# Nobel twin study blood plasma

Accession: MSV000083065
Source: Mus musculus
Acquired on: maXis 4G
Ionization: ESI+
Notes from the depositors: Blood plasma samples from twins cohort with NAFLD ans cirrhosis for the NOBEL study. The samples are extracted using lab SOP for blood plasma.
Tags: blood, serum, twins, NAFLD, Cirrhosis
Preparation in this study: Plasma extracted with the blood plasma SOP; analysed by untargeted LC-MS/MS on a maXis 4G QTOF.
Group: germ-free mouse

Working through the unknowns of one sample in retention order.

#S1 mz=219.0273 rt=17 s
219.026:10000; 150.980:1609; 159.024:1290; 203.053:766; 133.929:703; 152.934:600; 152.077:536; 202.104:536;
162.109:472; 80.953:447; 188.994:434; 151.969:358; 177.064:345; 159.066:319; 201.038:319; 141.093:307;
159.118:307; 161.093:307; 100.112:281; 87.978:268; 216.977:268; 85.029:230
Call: Fragments with one fitting formula: 85.029 C4H5O2+.

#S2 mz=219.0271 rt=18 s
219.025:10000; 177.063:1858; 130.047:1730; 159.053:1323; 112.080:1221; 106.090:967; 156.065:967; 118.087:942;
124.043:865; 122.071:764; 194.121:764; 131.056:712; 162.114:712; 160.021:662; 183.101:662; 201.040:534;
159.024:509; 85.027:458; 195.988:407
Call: No confident match or formula.

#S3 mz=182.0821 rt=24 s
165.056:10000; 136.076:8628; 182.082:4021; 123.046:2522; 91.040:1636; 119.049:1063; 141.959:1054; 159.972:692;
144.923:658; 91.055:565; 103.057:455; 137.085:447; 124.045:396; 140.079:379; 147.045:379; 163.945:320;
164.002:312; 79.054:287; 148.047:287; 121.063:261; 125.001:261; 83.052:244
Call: Precursor loses NH3 to 165.056, CH2O2 to 136.076. Tentative formulas, best first: C9H12NO3+ (49% of fragment height). If right, neutral C9H11NO3, [M+H]+. If C9H12NO3+: fragments: 165.056 C9H9O3+, 136.076 C8H10NO+, 119.049 C8H7O+, 91.055 C7H7+, 91.040 C3H7O3+. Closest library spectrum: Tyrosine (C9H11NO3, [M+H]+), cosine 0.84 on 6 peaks; too weak to name it.

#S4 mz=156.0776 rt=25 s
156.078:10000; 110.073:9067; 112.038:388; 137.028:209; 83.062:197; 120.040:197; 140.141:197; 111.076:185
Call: C6H10N3O2+; most likely C6H9N3O2 as [M+H]+. No structure assigned. This scan alone may not settle the call. Confidence 0.78.
Structure candidates for C6H9N3O2 [M+H]+, most likely first: 3-(1-Pyrazolyl)-alanine, NC(Cn1cccn1)C(=O)O, p=18% | histidine, NC(Cc1c[nH]cn1)C(=O)O, p=5% | something else, p=77%
Peaks: m/z 110.073 C5H8N3+ (CH2O2 lost) | m/z 156.078 C6H10N3O2+ (precursor)

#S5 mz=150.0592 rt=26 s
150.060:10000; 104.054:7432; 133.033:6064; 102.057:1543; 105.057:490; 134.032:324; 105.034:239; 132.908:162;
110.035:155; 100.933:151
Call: C5H12NO2S+; most likely C5H11NO2S as [M+H]+. No structure assigned. This scan alone may not settle the call. Confidence 0.85.
Structure candidates for C5H11NO2S [M+H]+, most likely first: Methionine, CSCCC(N)C(=O)O, p=30% | something else, p=70%
Peaks: m/z 104.054 C4H10NS+ (CH2O2 lost) | m/z 133.033 C5H9O2S+ (NH3 lost) | m/z 150.060 C5H12NO2S+ (precursor)

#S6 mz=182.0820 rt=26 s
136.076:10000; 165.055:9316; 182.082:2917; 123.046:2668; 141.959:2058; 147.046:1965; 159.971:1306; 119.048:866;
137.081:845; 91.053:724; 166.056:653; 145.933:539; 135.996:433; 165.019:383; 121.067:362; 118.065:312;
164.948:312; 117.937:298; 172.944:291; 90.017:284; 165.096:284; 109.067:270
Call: [M+H]+ of C9H11NO3: Tyrosine, NC(Cc1ccc(O)cc1)C(=O)O. Likely class: Carboxylic acids and derivatives. This scan alone may not settle the call. Confidence 0.91.
Structure candidates for C9H11NO3 [M+H]+, most likely first: Tyrosine, NC(Cc1ccc(O)cc1)C(=O)O, p=91% | something else, p=9%
Peaks: m/z 136.076 C8H10NO+ tyrosine immonium | m/z 165.055 C9H9O3+ (NH3 lost) | m/z 182.082 C9H12NO3+ (precursor)

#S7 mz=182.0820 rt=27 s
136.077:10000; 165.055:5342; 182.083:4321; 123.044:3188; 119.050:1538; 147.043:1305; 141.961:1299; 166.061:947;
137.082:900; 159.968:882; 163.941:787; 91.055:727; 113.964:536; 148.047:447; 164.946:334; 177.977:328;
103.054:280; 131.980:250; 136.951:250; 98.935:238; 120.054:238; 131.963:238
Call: Precursor loses NH3 to 165.055, CH2O2 to 136.077. Tentative formulas, best first: C9H12NO3+ (48% of fragment height). If right, neutral C9H11NO3, [M+H]+. If C9H12NO3+: fragments: 165.055 C9H9O3+, 136.077 C8H10NO+, 123.044 C7H7O2+, 119.050 C8H7O+, 91.055 C7H7+.

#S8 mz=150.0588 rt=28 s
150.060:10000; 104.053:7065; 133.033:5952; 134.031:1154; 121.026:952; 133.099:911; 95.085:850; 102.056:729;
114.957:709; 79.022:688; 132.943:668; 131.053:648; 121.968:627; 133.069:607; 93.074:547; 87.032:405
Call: [M+H]+ of C5H11NO2S, probably Methionine, CSCCC(N)C(=O)O. Likely class: Carboxylic acids and derivatives. This scan alone may not settle the call. Confidence 0.74.
Structure candidates for C5H11NO2S [M+H]+, most likely first: Methionine, CSCCC(N)C(=O)O, p=74% | something else, p=26%
Peaks: m/z 79.022 C2H7OS+ (C3H5NO lost) | m/z 102.056 C4H8NO2+ (CH4S lost) | m/z 104.053 C4H10NS+ (CH2O2 lost) | m/z 133.033 C5H9O2S+ (NH3 lost) | m/z 150.060 C5H12NO2S+ (precursor)

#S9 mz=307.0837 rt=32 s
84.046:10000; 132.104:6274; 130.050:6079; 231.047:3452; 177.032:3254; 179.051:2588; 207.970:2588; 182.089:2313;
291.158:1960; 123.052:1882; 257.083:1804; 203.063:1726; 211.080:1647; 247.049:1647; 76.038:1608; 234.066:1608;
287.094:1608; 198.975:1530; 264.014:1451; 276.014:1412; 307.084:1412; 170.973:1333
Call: Fragments with one fitting formula: 84.046 C4H6NO+. Possible markers: 84.046 (glutamate or glutamine fragment).

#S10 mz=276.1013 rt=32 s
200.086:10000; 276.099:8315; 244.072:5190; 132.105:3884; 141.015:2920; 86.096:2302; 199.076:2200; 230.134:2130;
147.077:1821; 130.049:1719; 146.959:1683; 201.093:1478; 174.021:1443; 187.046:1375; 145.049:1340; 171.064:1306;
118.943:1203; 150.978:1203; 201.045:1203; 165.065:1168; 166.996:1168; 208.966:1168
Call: Fragments with one fitting formula: 147.077 C5H11N2O3+, 86.096 C5H12N+. Possible markers: 86.096 (leucine or isoleucine immonium).

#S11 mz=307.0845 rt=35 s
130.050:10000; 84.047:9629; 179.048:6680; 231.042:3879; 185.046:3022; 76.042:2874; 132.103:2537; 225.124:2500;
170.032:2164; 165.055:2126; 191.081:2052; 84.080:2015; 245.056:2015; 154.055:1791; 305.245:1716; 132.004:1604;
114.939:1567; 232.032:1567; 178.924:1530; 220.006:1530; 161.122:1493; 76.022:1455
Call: Unassigned.

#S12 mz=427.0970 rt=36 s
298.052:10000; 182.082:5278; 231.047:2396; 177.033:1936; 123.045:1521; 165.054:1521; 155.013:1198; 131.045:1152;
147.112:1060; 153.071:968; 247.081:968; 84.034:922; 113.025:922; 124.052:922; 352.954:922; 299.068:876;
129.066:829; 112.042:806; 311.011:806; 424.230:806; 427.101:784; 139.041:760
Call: Fragments with one fitting formula: 129.066 C5H9N2O2+, 123.045 C7H7O2+.

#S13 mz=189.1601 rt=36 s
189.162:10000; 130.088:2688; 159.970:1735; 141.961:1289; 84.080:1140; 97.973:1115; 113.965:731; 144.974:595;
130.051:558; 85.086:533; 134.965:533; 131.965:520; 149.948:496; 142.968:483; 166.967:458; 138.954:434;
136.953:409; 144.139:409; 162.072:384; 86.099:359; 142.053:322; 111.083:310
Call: The ion is C9H21N2O2+. This scan alone may not settle the call.

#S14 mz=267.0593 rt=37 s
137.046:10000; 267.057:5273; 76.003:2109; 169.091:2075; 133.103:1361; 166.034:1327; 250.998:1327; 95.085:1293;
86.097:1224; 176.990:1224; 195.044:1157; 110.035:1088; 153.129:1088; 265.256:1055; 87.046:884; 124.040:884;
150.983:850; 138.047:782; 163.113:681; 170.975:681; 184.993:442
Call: Fragments with one fitting formula: 110.035 C4H4N3O+.

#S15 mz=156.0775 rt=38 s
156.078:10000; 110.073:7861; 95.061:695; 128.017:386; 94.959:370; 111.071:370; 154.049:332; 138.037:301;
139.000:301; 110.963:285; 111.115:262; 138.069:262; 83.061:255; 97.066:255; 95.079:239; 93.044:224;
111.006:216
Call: [M+H]+ of C6H9N3O2; a weak lead is 3-(1-Pyrazolyl)-alanine, NC(Cn1cccn1)C(=O)O or something close to it. This scan alone may not settle the call. Confidence 0.55.
Structure candidates for C6H9N3O2 [M+H]+, most likely first: 3-(1-Pyrazolyl)-alanine, NC(Cn1cccn1)C(=O)O, p=46% | something else, p=54%
Peaks: m/z 95.061 C5H7N2+ (CH3NO2 lost) | m/z 110.073 C5H8N3+ (CH2O2 lost) | m/z 156.078 C6H10N3O2+ (precursor)

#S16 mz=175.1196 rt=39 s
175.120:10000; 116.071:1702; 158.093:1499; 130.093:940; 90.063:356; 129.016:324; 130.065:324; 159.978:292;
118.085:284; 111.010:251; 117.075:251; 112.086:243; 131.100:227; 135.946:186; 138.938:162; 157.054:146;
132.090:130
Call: C6H15N4O2+; most likely C6H14N4O2 as [M+H]+. No structure assigned. This scan alone may not settle the call. Confidence 0.85.
Structure candidates for C6H14N4O2 [M+H]+, most likely first: Arginine, NC(N)=NCCCC(N)C(=O)O, p=40% | 3-amino-5-(diaminomethylideneamino)pentanoic acid, N=C(N)NCCC(N)CC(=O)O, p=4% | 2,2-dihydroxyhexanediimidamide, N=C(N)CCCC(O)(O)C(=N)N, p=4% | something else, p=52%
Peaks: m/z 116.071 C5H10NO2+ (CH5N3 lost) | m/z 158.093 C6H12N3O2+ (NH3 lost) | m/z 175.120 C6H15N4O2+ (precursor)

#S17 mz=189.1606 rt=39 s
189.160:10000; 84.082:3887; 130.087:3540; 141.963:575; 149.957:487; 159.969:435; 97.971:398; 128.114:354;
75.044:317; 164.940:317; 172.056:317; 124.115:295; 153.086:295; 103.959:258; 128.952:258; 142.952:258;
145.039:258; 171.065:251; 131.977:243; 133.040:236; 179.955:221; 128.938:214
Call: Best ion formula, uncertain: C9H21N2O2+. This scan alone may not settle the call. Confidence 0.83.
Peaks: m/z 75.044 C3H7O2+ | m/z 84.082 C5H10N+ | m/z 130.087 C6H12NO2+ (C3H9N lost) | m/z 189.160 C9H21N2O2+ (precursor)

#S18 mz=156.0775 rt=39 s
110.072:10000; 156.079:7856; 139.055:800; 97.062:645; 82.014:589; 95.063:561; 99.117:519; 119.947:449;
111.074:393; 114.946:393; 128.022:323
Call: Best ion formula, uncertain: C6H10N3O2+. This scan alone may not settle the call. Confidence 0.73.
Structure candidates for C6H9N3O2 [M+H]+, most likely first: 3-(1-Pyrazolyl)-alanine, NC(Cn1cccn1)C(=O)O, p=36% | something else, p=64%
Peaks: m/z 110.072 C5H8N3+ (CH2O2 lost) | m/z 156.079 C6H10N3O2+ (precursor)

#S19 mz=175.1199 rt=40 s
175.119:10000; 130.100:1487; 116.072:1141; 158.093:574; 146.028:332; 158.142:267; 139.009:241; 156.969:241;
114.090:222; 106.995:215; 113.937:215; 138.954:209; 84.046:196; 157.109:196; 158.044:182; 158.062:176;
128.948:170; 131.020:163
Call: Best ion formula, uncertain: C6H15N4O2+. This scan alone may not settle the call.

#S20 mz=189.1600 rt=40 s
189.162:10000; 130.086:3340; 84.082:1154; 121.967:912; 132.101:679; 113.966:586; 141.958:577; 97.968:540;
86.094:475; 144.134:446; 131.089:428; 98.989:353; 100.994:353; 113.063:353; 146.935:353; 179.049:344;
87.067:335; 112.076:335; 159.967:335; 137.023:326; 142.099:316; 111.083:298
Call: The ion is C9H21N2O2+.

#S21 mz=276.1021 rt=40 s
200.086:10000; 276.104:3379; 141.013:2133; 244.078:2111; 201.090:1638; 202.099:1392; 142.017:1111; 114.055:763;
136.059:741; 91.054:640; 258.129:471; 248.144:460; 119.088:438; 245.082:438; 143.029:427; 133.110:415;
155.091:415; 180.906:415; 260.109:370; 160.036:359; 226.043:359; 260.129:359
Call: Precursor loses CH4O to 244.078. Fragments with one fitting formula: 114.055 C5H8NO2+.

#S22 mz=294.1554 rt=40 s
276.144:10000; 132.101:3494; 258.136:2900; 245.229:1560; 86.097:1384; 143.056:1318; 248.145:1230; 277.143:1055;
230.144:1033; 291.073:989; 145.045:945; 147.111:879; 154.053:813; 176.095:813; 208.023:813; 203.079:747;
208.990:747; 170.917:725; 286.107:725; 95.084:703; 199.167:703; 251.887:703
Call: C12H24NO7+; most likely C12H23NO7 as [M+H]+. No structure assigned. Likely class: Carboxylic acids and derivatives. Confidence 0.75.
Structure candidates for C12H23NO7 [M+H]+, most likely first: Fructosyl isoleucine, CCC(C)C(NC1(CO)OC(CO)C(O)C1O)C(=O)O, p=10% | something else, p=90%
Peaks: m/z 86.097 C5H12N+ | m/z 258.136 C12H20NO5+ (2 H2O lost) | m/z 276.144 C12H22NO6+ (H2O lost)
